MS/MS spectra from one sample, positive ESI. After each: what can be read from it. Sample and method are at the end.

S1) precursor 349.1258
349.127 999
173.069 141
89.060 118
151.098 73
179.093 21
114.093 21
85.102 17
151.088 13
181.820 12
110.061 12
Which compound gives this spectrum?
Small ions: 114.093 C6H12NO+, 89.060 C4H9O2+, 85.102 C6H13+. tR 545 s.

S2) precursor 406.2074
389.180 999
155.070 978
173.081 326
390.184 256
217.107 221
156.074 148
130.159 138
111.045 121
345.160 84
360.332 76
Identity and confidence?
[M+NH4]+ of C18H28O9; a weak lead is 1,4,7,14,17-pentaoxacyclotricosane-8,13,18,23-tetrone, O=C1CCCCC(=O)OCCOC(=O)CCCCC(=O)OCCOCCO1 or something close to it. tR 547 s.
Chance of each structure for C18H28O9 [M+NH4]+: 1,4,7,14,17-pentaoxacyclotricosane-8,13,18,23-tetrone, O=C1CCCCC(=O)OCCOC(=O)CCCCC(=O)OCCOCCO1 0.38; none of these 0.62
Fragment ions: m/z 111.045 C6H7O2+; m/z 155.070 C8H11O3+; m/z 173.081 C8H13O4+; m/z 217.107 C10H17O5+; m/z 389.180 C18H29O9+ (NH3 lost)

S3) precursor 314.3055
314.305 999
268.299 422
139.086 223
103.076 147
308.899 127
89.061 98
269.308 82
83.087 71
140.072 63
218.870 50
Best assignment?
Tentative composition C19H40NO2+. This spectrum alone may not be enough to confirm it. tR 521 s.
Chance of each structure for C19H39NO2 [M+H]+: CCCCCCCCCCCC(NCCCCCC)C(=O)O (in silico) 0.10; none of these 0.90
Fragment ions: m/z 83.087 C6H11+; m/z 103.076 C5H11O2+; m/z 268.299 C18H38N+ (CH2O2 lost); m/z 314.305 C19H40NO2+ (precursor)

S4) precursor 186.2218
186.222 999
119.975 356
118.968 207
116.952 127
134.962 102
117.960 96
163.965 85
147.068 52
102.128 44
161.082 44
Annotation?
The ion is C12H28N+. Possibly formed in the source. tR 553 s.

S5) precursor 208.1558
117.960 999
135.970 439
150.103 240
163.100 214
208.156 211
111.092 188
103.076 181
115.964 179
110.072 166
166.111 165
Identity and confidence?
Tentative composition C10H18N5+. A better scan would help confirm this. tR 549 s.
Fragment ions: m/z 110.072 C5H8N3+ (C5H10N2 lost); m/z 111.092 C6H11N2+ (C4H7N3 lost); m/z 150.103 C8H12N3+ (C2H6N2 lost); m/z 163.100 C8H11N4+ (C2H7N lost); m/z 166.111 C7H12N5+ (C3H6 lost); m/z 208.156 C10H18N5+ (precursor)

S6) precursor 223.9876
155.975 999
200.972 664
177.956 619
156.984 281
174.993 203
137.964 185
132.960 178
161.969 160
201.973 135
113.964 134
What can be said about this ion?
Likely inorganic or metal-containing ion. tR 547 s.

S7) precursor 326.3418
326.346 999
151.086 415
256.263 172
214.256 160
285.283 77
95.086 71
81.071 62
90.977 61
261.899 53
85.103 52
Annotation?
The ion is C21H44NO+. tR 536 s.

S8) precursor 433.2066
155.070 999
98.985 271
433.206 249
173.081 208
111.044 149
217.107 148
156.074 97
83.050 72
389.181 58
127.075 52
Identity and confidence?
Tentatively 1,4,7,14,17,20-hexaoxacyclohexacosane-8,13,21,26-tetrone, O=C1CCCCC(=O)OCCOCCOC(=O)CCCCC(=O)OCCOCCO1 (C20H32O10, [M+H]+). tR 555 s.
Chance of each structure for C20H32O10 [M+H]+: 1,4,7,14,17,20-hexaoxacyclohexacosane-8,13,21,26-tetrone, O=C1CCCCC(=O)OCCOCCOC(=O)CCCCC(=O)OCCOCCO1 0.66; none of these 0.34
Fragment ions: m/z 83.050 C5H7O+; m/z 111.044 C6H7O2+; m/z 127.075 C7H11O2+; m/z 155.070 C8H11O3+; m/z 173.081 C8H13O4+; m/z 217.107 C10H17O5+; m/z 389.181 C18H29O9+ (C2H4O lost); m/z 433.206 C20H33O10+ (precursor)

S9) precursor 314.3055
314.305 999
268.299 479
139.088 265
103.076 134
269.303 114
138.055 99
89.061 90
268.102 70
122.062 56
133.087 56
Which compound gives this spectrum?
The ion is C19H40NO2+. A better scan would help confirm this. tR 553 s.

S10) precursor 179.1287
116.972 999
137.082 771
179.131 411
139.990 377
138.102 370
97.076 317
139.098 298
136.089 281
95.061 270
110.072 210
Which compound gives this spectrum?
Tentative composition C9H15N4+. tR 543 s.
Fragment ions: m/z 95.061 C5H7N2+ (C4H8N2 lost); m/z 97.076 C5H9N2+ (C4H6N2 lost); m/z 110.072 C5H8N3+ (C4H7N lost); m/z 136.089 C7H10N3+ (C2H5N lost); m/z 137.082 C6H9N4+ (C3H6 lost); m/z 138.102 C7H12N3+ (C2H3N lost); m/z 139.098 C6H11N4+ (C3H4 lost); m/z 179.131 C9H15N4+ (precursor)

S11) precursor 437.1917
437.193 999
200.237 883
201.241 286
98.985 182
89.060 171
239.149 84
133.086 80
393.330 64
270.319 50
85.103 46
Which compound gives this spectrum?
Small ions: 89.060 C4H9O2+, 85.103 C6H13+. tR 535 s.

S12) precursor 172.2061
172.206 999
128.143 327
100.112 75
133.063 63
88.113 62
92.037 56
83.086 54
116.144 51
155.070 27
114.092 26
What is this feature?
Likely formula C11H25N ([M+H]+, ion C11H26N+). Class: Organonitrogen compounds. tR 551 s.
Fragment ions: m/z 83.086 C6H11+ (C5H15N lost); m/z 88.113 C5H14N+ (C6H12 lost); m/z 100.112 C6H14N+ (C5H12 lost); m/z 116.144 C7H18N+ (C4H8 lost); m/z 128.143 C8H18N+ (C3H8 lost); m/z 172.206 C11H26N+ (precursor)

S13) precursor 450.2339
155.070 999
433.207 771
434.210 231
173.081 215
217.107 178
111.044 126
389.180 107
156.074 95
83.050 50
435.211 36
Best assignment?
[M+NH4]+ of C20H32O10, probably 1,4,7,14,17,20-hexaoxacyclohexacosane-8,13,21,26-tetrone, O=C1CCCCC(=O)OCCOCCOC(=O)CCCCC(=O)OCCOCCO1. tR 535 s.
Chance of each structure for C20H32O10 [M+NH4]+: 1,4,7,14,17,20-hexaoxacyclohexacosane-8,13,21,26-tetrone, O=C1CCCCC(=O)OCCOCCOC(=O)CCCCC(=O)OCCOCCO1 0.74; none of these 0.26
Fragment ions: m/z 83.050 C5H7O+; m/z 111.044 C6H7O2+; m/z 155.070 C8H11O3+; m/z 173.081 C8H13O4+; m/z 217.107 C10H17O5+; m/z 389.180 C18H29O9+ (C2H7NO lost); m/z 433.207 C20H33O10+ (NH3 lost)

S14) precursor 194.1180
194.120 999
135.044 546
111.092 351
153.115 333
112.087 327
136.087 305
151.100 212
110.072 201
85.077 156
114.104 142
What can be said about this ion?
Precursor loses C3H9N to 135.044. Small ions: 85.077 C4H9N2+. tR 547 s.

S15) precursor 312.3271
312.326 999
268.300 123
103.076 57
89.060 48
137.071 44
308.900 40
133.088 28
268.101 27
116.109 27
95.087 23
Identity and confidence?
Likely formula C20H41NO ([M+H]+, ion C20H42NO+). tR 534 s.

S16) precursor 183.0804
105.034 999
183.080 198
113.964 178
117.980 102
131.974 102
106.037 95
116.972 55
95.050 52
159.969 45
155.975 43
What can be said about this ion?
[M+H]+ of C13H10O; a weak lead is Benzophenone, O=C(c1ccccc1)c1ccccc1 or something close to it. tR 533 s.
Chance of each structure for C13H10O [M+H]+: Benzophenone, O=C(c1ccccc1)c1ccccc1 0.49; 1-phenylhepta-3,5-diyn-1-one, CC#CC#CCC(=O)c1ccccc1 0.04; none of these 0.47
Fragment ions: m/z 95.050 C6H7O+ (C7H4 lost); m/z 105.034 C7H5O+ (C6H6 lost); m/z 183.080 C13H11O+ (precursor)

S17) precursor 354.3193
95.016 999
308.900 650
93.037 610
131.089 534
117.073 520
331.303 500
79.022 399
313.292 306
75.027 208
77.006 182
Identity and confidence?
Not annotated. tR 520 s.

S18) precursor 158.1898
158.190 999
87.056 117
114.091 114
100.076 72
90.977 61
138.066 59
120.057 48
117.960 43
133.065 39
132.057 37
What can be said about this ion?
No confident match or formula. tR 550 s.

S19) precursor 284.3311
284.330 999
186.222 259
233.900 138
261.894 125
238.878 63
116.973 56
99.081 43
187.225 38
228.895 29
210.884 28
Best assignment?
Tentative composition C19H42N+. A better scan would help confirm this. tR 557 s.

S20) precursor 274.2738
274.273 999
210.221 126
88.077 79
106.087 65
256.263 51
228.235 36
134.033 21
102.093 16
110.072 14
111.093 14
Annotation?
Tentative composition C16H36NO2+. A better scan would help confirm this. tR 541 s.
Chance of each structure: Palmitic acid, CCCCCCCCCCCCCCCC(=O)O as [M+NH4]+ 0.19; Lauryldiethanolamine, CCCCCCCCCCCCN(CCO)CCO as [M+H]+ 0.07; none of these 0.74
Fragment ions: m/z 88.077 C4H10NO+; m/z 102.093 C5H12NO+; m/z 106.087 C4H12NO2+; m/z 210.221 C14H28N+ (C2H8O2 lost); m/z 256.263 C16H34NO+ (H2O lost); m/z 274.273 C16H36NO2+ (precursor)

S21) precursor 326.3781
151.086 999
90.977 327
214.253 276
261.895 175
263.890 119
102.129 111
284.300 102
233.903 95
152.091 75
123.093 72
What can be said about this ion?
Small ions: 123.093 C7H11N2+, 102.129 C6H16N+. tR 544 s.

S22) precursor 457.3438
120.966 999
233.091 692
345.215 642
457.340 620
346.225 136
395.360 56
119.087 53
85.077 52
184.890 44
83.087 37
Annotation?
[M+Na]+ of C24H51O4P, probably Tris(2-ethylhexyl)phosphate, CCCCC(CC)COP(=O)(OCC(CC)CCCC)OCC(CC)CCCC. Class: Organic phosphoric acids and derivatives. tR 558 s.
Chance of each structure for C24H51O4P [M+Na]+: Tris(2-ethylhexyl)phosphate, CCCCC(CC)COP(=O)(OCC(CC)CCCC)OCC(CC)CCCC 0.83; trioctyl phosphate, CCCCCCCCOP(=O)(OCCCCCCCC)OCCCCCCCC 0.05; none of these 0.12
Fragment ions: m/z 119.087 C9H11+; m/z 233.091 C8H19NaO4P+; m/z 345.215 C16H35NaO4P+; m/z 457.340 C24H51NaO4P+ (precursor)

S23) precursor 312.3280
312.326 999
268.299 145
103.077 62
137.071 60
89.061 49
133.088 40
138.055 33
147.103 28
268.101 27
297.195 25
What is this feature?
Likely formula C20H41NO ([M+H]+, ion C20H42NO+). tR 555 s.

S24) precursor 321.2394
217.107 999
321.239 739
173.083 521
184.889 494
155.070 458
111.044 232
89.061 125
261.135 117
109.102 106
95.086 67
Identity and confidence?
Tentative composition C18H34NaO3+. A better scan would help confirm this. Much of the strong signal is not assigned to this ion. tR 544 s.

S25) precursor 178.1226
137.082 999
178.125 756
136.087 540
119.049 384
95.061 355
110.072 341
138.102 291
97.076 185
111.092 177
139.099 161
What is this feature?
Precursor loses C3H9N to 119.049. tR 547 s.

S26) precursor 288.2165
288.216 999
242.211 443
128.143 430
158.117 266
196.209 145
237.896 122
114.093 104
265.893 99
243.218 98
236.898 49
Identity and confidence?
Tentative composition C15H30NO4+. A better scan would help confirm this. tR 548 s.
Fragment ions: m/z 114.093 C6H12NO+; m/z 128.143 C8H18N+; m/z 158.117 C8H16NO2+; m/z 242.211 C14H28NO2+ (CH2O2 lost); m/z 288.216 C15H30NO4+ (precursor)

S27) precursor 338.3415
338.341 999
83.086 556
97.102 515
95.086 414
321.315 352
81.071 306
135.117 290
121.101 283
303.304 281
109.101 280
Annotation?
Likely formula C22H43NO ([M+H]+, ion C22H44NO+). tR 556 s.
Fragment ions: m/z 81.071 C6H9+; m/z 83.086 C6H11+; m/z 95.086 C7H11+; m/z 97.102 C7H13+; m/z 109.101 C8H13+; m/z 121.101 C9H13+; m/z 135.117 C10H15+; m/z 303.304 C22H39+ (H2O + NH3 lost); m/z 321.315 C22H41O+ (NH3 lost); m/z 338.341 C22H44NO+ (precursor)

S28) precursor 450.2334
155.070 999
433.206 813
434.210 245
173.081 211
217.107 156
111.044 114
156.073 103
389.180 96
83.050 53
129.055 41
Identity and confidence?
[M+NH4]+ of C20H32O10, probably 1,4,7,14,17,20-hexaoxacyclohexacosane-8,13,21,26-tetrone, O=C1CCCCC(=O)OCCOCCOC(=O)CCCCC(=O)OCCOCCO1. tR 558 s.
Chance of each structure for C20H32O10 [M+NH4]+: 1,4,7,14,17,20-hexaoxacyclohexacosane-8,13,21,26-tetrone, O=C1CCCCC(=O)OCCOCCOC(=O)CCCCC(=O)OCCOCCO1 0.74; none of these 0.26
Fragment ions: m/z 83.050 C5H7O+; m/z 111.044 C6H7O2+; m/z 129.055 C6H9O3+; m/z 155.070 C8H11O3+; m/z 173.081 C8H13O4+; m/z 217.107 C10H17O5+; m/z 389.180 C18H29O9+ (C2H7NO lost); m/z 433.206 C20H33O10+ (NH3 lost)

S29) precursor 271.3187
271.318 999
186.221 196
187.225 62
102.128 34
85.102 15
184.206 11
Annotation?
The ion is C18H40N+. What was isolated is the M+1 isotope of that ion. tR 516 s.

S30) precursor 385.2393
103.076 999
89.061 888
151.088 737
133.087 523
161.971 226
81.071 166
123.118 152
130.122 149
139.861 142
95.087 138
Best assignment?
Likely formula C17H36O9 ([M+H]+, ion C17H37O9+). A better scan would help confirm this. tR 521 s.
Chance of each structure for C17H36O9 [M+H]+: COCCOCCOCCOCCOCCOCCOCCOCCO 0.46; none of these 0.54
Fragment ions: m/z 81.071 C6H9+; m/z 89.061 C4H9O2+; m/z 95.087 C7H11+; m/z 103.076 C5H11O2+; m/z 123.118 C9H15+; m/z 133.087 C6H13O3+

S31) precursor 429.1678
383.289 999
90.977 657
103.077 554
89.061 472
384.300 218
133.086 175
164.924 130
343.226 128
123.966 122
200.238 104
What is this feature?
Small ions: 103.077 C5H11O2+, 89.061 C4H9O2+. tR 536 s.

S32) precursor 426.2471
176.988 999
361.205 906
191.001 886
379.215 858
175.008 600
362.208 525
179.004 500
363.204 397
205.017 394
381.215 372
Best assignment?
Probably not a sample metabolite as such: calcium adduct ion, CaC17H39N4O4Na+. tR 538 s.

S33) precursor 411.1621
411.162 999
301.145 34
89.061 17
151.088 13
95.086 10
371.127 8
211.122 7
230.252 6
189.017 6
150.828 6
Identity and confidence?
The ion is C18H28NaO9+. This ion alone may not settle the call. tR 554 s.

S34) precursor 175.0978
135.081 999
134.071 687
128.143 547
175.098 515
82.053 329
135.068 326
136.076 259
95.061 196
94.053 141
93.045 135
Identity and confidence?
Tentative composition C9H11N4+. A better scan would help confirm this. tR 556 s.
Fragment ions: m/z 93.045 C5H5N2+ (C4H6N2 lost); m/z 95.061 C5H7N2+ (C4H4N2 lost); m/z 134.071 C7H8N3+ (C2H3N lost); m/z 135.068 C6H7N4+ (C3H4 lost); m/z 175.098 C9H11N4+ (precursor)

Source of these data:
MS platform: Q Exactive
Study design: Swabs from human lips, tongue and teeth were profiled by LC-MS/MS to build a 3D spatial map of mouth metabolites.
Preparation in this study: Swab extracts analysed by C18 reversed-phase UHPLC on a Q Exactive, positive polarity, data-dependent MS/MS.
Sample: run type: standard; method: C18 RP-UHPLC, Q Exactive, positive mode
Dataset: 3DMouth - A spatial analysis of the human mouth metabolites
